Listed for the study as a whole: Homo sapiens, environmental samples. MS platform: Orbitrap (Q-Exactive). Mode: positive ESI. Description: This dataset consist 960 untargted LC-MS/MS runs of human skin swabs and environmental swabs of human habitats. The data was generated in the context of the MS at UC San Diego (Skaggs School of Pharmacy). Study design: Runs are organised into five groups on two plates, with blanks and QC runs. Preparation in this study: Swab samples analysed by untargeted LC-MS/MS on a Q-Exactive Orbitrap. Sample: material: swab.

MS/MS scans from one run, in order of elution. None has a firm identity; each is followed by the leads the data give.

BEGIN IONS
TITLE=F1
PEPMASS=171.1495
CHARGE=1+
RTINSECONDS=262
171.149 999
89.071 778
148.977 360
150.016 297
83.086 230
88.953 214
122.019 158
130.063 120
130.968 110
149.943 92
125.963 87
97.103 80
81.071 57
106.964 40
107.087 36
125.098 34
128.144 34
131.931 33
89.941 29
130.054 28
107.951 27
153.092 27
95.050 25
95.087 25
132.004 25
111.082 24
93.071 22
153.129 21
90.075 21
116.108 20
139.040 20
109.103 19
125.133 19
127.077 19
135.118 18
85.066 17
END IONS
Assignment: Ion C9H19N2O+, likely [M+H]+ of C9H18N2O; structure open.

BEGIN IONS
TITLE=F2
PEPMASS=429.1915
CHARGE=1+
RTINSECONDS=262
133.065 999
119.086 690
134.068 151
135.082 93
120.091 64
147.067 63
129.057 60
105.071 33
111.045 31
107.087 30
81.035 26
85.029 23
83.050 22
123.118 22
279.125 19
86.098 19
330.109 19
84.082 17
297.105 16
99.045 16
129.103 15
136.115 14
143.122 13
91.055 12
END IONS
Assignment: Best ion formula, uncertain: C24H29O7+. A better scan would help confirm this.
Peak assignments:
119.086 C9H11+
133.065 C9H9O+

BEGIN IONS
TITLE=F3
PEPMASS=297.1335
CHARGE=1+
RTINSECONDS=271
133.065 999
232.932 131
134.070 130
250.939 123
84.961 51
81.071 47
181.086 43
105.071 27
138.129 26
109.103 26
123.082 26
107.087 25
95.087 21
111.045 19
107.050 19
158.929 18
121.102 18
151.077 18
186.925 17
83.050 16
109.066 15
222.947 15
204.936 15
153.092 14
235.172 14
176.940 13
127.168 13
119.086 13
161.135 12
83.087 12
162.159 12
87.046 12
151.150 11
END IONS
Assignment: Ion C15H21O6+, likely [M+H]+ of C15H20O6; structure open.
Peak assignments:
81.071 C6H9+
133.065 C9H9O+
181.086 C10H13O3+

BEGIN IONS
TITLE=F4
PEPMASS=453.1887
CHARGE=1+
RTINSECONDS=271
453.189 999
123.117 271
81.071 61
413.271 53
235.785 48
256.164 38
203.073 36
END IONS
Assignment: Best ion formula, uncertain: C21H34KO8+. This ion alone may not settle the call.

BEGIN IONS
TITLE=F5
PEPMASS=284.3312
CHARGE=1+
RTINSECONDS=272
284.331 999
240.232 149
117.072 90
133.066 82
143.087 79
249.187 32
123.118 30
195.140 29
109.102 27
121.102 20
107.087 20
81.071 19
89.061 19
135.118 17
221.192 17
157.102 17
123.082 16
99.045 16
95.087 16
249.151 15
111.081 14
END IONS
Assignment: Best ion formula, uncertain: C19H42N+. A better scan would help confirm this.

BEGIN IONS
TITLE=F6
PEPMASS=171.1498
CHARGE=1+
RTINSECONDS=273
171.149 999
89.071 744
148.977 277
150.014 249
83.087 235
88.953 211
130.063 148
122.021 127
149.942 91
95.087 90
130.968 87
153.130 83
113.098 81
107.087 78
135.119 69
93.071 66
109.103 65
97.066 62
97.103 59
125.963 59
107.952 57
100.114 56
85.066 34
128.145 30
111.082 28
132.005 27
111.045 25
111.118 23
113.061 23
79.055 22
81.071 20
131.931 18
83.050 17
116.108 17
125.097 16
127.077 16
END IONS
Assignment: Best ion formula, uncertain: C9H19N2O+. A better scan would help confirm this.

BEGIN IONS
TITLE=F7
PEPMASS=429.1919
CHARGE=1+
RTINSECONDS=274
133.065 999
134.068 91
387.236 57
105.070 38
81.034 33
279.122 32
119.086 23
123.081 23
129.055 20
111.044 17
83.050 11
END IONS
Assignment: Best ion formula, uncertain: C24H29O7+.
Peak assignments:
133.065 C9H9O+

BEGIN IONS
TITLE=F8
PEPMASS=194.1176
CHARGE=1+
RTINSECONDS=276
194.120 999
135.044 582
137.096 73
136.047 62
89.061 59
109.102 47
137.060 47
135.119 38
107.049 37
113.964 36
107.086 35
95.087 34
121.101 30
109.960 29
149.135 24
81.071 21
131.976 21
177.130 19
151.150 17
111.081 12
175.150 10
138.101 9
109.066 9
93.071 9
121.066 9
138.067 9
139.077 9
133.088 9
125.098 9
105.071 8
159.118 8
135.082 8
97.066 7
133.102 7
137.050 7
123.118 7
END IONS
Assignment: Precursor loses C3H9N to 135.044. Candidate ion formulas, none certain: C11H16NO2+ (score 0.54, explains 51%). If right, neutral C11H15NO2, [M+H]+. Assuming C11H16NO2+: fragment formulas: 137.096 C9H13O+, 137.060 C8H9O2+, 135.044 C8H7O2+, 121.101 C9H13+, 109.102 C8H13+, 107.086 C8H11+, 107.049 C7H7O+. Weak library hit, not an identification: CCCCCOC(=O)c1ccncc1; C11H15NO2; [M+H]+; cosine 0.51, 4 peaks.

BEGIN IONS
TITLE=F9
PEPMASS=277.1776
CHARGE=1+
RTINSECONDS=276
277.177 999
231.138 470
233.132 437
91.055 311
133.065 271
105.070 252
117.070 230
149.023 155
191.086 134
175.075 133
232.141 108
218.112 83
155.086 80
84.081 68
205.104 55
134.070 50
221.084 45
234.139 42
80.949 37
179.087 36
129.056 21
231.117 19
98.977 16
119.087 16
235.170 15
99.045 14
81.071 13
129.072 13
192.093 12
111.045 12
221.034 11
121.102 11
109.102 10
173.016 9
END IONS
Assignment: Precursor loses C2H6O to 231.138. Small ions: 84.081 C5H10N+. No confident formula. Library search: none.

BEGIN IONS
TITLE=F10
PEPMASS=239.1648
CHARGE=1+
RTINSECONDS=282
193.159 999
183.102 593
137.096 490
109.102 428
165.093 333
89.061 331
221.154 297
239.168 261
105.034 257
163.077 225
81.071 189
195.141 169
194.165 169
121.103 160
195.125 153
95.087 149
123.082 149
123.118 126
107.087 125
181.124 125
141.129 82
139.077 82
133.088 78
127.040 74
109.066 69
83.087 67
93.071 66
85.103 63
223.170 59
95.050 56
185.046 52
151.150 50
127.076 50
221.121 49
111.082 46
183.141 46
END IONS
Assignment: Best ion formula, uncertain: C14H23O3+. A better scan would help confirm this.
Peak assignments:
83.087 C6H11+
93.071 C7H9+
95.050 C6H7O+
95.087 C7H11+
105.034 C7H5O+
107.087 C8H11+
109.066 C7H9O+
109.102 C8H13+
111.082 C7H11O+
123.082 C8H11O+
127.040 C6H7O3+
127.076 C7H11O2+
137.096 C9H13O+
141.129 C9H17O+
151.150 C11H19+
181.124 C11H17O2+
183.102 C10H15O3+
193.159 C13H21O+
221.154 C14H21O2+
239.168 precursor

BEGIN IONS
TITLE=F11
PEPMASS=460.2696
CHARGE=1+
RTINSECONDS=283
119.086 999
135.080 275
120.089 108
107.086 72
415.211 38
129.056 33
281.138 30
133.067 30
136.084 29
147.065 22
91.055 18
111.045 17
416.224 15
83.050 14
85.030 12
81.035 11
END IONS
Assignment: Best ion formula, uncertain: C25H35N5NaO2+. A better scan would help confirm this.
Peak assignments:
107.086 C8H11+
119.086 C9H11+
135.080 C9H11O+

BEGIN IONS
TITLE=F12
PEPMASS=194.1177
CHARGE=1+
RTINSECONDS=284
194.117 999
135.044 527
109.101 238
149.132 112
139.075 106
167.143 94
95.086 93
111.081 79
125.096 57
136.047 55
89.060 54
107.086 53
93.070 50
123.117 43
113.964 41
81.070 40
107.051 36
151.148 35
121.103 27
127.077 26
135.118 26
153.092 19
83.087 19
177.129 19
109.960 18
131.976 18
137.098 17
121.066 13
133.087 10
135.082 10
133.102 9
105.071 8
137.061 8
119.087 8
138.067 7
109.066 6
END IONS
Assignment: Ion C11H16NO2+, likely [M]+ of C11H16NO2; structure open.
Peak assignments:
81.070 C6H9+
93.070 C7H9+
95.086 C7H11+
107.086 C8H11+
109.101 C8H13+
111.081 C7H11O+
121.103 C9H13+
125.096 C8H13O+
135.044 C8H7O2+
139.075 C8H11O2+
194.117 precursor
Chance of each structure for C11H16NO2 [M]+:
(4-carboxyphenyl)methyl-trimethylazanium, C[N+](C)(C)Cc1ccc(C(=O)O)cc1: 46%
something else: 54%

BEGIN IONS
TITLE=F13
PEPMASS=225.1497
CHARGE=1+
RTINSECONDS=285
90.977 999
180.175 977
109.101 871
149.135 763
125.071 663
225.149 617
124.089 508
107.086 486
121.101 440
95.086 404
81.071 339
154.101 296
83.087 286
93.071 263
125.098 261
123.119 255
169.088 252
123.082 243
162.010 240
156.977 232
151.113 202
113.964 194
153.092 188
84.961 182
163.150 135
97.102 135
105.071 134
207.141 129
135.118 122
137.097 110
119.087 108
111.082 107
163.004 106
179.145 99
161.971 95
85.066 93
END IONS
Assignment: Best ion formula, uncertain: C13H21O3+. Some main peaks are unassigned, so the spectrum may be mixed.

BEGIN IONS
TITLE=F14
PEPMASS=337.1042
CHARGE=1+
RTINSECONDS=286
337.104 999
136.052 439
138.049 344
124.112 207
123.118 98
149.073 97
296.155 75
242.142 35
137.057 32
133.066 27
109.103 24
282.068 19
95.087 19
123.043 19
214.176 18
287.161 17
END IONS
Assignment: Ion formula C18H18NaO5+; adduct and structure open. This ion alone may not settle the call.

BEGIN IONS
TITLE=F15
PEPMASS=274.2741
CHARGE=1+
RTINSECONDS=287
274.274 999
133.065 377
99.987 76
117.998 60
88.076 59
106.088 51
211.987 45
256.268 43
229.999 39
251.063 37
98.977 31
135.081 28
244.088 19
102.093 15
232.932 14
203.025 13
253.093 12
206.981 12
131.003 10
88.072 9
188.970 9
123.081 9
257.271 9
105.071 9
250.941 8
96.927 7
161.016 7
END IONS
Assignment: Ion formula C16H36NO2+; adduct and structure open.
